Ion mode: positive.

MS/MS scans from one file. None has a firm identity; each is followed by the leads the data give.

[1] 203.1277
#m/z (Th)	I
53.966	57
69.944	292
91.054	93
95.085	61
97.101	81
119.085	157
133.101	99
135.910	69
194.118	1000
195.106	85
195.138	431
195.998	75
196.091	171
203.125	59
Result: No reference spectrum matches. No confident formula. Low-mass fragments fit 97.101 C7H13+, 95.085 C7H11+.

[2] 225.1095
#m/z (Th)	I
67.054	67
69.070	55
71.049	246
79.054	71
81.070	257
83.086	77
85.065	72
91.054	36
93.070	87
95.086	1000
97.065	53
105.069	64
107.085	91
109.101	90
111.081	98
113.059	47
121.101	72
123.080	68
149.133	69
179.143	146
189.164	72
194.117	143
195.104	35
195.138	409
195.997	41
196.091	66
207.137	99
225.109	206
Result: Ion formula probably C10H18NaO4+. This spectrum alone may not be enough to confirm it.
Peaks: 67.054 C5H7+ loss of C5H11NaO4; 69.070 C5H9+ loss of C5H9NaO4; 71.049 C4H7O+ loss of C6H11NaO3; 79.054 C6H7+ loss of C4H11NaO4; 81.070 C6H9+ loss of C4H9NaO4; 83.086 C6H11+ loss of C4H7NaO4; 85.065 C5H9O+ loss of C5H9NaO3; 93.070 C7H9+ loss of C3H9NaO4; 95.086 C7H11+ loss of C3H7NaO4; 97.065 C6H9O+ loss of C4H9NaO3; 105.069 C8H9+ loss of C2H9NaO4; 107.085 C8H11+ loss of C2H7NaO4; 109.101 C8H13+ loss of C2H5NaO4; 111.081 C7H11O+ loss of C3H7NaO3; 113.059 C6H9O2+ loss of C4H9NaO2; 121.101 C9H13+ loss of CH5NaO4; 123.080 C8H11O+ loss of C2H7NaO3; 225.109 C10H18NaO4+ (precursor)

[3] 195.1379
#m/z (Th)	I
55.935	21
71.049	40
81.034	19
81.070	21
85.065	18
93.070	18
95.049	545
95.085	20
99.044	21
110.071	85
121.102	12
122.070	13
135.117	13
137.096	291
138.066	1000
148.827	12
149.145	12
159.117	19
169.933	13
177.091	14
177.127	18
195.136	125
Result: Composition C12H19O2+; not identified further.
